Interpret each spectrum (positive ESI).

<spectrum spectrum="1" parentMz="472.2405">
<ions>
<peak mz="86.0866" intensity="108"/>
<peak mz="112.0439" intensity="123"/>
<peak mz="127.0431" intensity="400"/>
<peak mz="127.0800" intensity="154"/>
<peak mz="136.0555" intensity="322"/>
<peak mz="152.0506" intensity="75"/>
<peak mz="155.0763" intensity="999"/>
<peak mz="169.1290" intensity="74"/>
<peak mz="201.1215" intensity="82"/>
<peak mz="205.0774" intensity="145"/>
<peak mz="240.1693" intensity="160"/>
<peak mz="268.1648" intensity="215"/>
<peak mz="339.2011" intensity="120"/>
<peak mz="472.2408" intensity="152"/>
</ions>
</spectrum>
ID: Ion formula C20H34N5O8+; adduct and structure open. This scan alone may not settle the call. tR 2.9 min.

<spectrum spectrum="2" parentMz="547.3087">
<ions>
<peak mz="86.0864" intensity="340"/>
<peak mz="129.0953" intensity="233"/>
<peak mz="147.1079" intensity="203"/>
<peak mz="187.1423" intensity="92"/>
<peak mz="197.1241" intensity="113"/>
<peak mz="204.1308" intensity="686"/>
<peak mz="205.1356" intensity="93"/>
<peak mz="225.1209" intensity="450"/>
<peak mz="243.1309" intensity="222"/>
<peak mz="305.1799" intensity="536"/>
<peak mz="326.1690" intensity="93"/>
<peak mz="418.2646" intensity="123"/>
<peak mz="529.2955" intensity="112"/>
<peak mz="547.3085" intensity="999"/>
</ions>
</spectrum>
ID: Ion formula probably C23H43N6O9+. tR 3.1 min.

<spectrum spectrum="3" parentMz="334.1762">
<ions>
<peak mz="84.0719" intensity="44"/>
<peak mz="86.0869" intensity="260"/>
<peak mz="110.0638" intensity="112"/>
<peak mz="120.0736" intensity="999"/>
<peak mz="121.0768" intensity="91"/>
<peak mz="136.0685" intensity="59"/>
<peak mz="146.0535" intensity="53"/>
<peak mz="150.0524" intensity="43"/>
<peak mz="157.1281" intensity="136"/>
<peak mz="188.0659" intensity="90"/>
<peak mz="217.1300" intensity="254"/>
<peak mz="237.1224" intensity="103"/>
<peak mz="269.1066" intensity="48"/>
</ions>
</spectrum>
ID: Ion formula C17H24N3O4+; adduct and structure open. This scan alone may not settle the call. Much of the strong signal is not assigned to this ion. tR 3.6 min.

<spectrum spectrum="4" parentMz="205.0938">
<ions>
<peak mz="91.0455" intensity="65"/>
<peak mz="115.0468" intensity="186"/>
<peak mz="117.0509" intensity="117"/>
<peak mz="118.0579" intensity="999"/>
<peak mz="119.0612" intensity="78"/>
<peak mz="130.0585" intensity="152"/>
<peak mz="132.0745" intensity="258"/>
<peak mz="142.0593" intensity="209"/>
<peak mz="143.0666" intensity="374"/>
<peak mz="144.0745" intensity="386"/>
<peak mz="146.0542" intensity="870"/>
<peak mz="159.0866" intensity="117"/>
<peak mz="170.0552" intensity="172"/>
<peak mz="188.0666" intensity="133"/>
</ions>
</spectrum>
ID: Neutral losses: NH3 to 188.0666. tR 2.5 min.

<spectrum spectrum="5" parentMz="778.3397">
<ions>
<peak mz="171.1450" intensity="373"/>
<peak mz="199.1401" intensity="273"/>
<peak mz="207.0767" intensity="160"/>
<peak mz="230.0744" intensity="217"/>
<peak mz="287.0973" intensity="342"/>
<peak mz="314.1689" intensity="228"/>
<peak mz="329.1089" intensity="162"/>
<peak mz="374.1303" intensity="193"/>
<peak mz="465.1755" intensity="180"/>
<peak mz="485.2334" intensity="231"/>
<peak mz="572.2673" intensity="159"/>
<peak mz="580.2047" intensity="262"/>
<peak mz="761.3167" intensity="154" ion="C30H49N8O13S+"/>
<peak mz="778.3391" intensity="999" ion="precursor"/>
</ions>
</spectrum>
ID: Ion C30H52N9O13S+, likely [M+H]+ of C30H51N9O13S; structure open. tR 3.2 min.
Structure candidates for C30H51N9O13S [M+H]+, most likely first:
- 0.18 CSCCC(NC(=O)CNC(=O)C(CO)NC(=O)CNC(=O)C(CC(N)=O)NC(=O)C(CC(=O)O)NC(=O)C(NC(=O)C(N)C(C)C)C(C)C)C(=O)O (in silico)
- 0.82 none of these

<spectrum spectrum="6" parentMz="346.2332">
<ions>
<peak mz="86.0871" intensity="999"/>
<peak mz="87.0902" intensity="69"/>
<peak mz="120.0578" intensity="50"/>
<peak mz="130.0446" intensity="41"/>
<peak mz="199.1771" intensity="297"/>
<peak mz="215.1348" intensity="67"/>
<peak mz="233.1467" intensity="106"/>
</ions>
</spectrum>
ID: Ion formula probably C16H32N3O5+. This scan alone may not settle the call. Much of the strong signal is not assigned to this ion. tR 3.3 min.

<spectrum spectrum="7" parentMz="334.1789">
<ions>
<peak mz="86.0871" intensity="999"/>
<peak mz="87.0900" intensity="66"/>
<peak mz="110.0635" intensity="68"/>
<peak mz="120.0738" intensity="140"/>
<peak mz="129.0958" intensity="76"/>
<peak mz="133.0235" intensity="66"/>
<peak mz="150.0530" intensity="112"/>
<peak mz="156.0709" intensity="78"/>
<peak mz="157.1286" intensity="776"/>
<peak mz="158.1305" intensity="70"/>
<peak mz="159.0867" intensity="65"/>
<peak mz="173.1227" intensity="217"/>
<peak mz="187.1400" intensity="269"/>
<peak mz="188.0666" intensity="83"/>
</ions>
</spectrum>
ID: Ion formula probably C14H28N3O4S+. This scan alone may not settle the call. Much of the strong signal is not assigned to this ion. tR 3.5 min.

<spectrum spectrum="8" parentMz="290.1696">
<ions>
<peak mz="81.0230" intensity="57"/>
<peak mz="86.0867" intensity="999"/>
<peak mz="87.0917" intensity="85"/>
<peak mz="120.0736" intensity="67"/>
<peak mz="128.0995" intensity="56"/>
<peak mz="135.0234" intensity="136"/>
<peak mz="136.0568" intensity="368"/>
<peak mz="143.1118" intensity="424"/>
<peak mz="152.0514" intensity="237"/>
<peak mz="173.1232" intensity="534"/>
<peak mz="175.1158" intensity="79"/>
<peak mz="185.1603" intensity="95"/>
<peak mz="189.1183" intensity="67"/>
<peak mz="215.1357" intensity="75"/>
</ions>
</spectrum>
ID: Ion formula C12H24N3O5+; adduct and structure open. This scan alone may not settle the call. Much of the strong signal is not assigned to this ion. tR 1.6 min.

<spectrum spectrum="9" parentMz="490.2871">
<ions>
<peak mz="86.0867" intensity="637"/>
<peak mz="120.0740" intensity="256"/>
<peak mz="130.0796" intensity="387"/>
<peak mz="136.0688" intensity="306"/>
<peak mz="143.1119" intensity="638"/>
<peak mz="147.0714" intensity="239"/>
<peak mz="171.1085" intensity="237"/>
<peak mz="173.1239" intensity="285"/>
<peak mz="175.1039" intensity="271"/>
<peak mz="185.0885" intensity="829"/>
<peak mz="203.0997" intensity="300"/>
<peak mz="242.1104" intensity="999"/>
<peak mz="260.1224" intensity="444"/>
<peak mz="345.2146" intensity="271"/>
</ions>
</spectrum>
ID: Ion formula C21H40N5O8+; adduct and structure open. This scan alone may not settle the call. tR 3.6 min.

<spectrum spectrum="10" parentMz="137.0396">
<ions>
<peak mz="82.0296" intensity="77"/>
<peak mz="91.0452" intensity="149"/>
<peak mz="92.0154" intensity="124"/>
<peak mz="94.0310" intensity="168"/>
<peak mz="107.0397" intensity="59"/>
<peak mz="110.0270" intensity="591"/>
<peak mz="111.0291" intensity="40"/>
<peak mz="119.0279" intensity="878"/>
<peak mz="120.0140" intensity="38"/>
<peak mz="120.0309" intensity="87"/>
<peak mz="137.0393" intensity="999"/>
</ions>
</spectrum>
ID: Neutral losses: H2O to 119.0279. tR 0.6 min.

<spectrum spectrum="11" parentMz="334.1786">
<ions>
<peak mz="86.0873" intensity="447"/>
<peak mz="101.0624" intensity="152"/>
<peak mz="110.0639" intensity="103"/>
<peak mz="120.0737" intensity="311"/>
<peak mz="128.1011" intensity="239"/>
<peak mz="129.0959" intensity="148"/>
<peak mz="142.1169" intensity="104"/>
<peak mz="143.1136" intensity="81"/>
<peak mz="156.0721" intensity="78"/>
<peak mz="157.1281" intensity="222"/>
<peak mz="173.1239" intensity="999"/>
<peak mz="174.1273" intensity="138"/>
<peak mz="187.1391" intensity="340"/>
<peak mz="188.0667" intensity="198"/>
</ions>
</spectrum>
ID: Ion formula C14H28N3O4S+; adduct and structure open. This scan alone may not settle the call. tR 3.5 min.

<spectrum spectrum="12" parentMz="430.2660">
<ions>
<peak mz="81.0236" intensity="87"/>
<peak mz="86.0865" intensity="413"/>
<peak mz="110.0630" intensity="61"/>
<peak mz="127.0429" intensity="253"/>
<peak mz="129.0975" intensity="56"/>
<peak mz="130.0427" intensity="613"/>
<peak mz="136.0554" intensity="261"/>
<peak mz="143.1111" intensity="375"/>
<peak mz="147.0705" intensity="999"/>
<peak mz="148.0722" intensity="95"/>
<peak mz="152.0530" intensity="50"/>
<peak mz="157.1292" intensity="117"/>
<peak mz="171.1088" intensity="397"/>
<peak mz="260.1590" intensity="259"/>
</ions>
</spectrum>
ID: Ion formula probably C19H36N5O6+. This scan alone may not settle the call. Much of the strong signal is not assigned to this ion. tR 3.1 min.

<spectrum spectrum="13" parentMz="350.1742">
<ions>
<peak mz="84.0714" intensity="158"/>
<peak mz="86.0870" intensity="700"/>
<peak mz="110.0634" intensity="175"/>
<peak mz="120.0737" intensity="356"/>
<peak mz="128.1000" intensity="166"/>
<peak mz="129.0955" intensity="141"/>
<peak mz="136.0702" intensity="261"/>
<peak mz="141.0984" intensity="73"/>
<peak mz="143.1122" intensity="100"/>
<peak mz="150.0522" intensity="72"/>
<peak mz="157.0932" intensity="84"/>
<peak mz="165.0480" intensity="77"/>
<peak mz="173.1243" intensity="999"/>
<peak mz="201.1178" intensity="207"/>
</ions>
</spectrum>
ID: Ion formula probably C14H28N3O5S+. This scan alone may not settle the call. tR 3.5 min.

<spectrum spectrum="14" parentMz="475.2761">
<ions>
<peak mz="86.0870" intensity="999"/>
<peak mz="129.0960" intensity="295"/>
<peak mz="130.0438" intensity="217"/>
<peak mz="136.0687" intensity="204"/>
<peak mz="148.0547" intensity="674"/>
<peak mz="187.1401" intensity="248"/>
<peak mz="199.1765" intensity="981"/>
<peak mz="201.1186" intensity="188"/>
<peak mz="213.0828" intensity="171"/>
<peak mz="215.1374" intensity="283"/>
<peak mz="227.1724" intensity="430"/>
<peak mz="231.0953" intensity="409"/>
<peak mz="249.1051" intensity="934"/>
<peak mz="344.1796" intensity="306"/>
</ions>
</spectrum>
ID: Ion formula probably C21H39N4O8+. This scan alone may not settle the call. Much of the strong signal is not assigned to this ion. tR 3.4 min.

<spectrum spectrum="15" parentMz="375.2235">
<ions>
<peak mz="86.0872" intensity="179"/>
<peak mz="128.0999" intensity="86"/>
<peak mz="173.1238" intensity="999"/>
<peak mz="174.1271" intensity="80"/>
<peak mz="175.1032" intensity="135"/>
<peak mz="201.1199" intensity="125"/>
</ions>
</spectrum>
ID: Ion formula probably C16H31N4O6+. This scan alone may not settle the call. tR 3.2 min.

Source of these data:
Source: Kyphosus vaigiensis
Acquired on: maXis
Preparation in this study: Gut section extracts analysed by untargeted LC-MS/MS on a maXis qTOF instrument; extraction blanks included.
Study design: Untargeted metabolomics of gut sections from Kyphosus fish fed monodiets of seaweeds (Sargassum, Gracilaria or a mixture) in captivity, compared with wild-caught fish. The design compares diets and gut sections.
Sample: treatment: Gracilaria diet; setting: farmed; material: pyloric caeca
Data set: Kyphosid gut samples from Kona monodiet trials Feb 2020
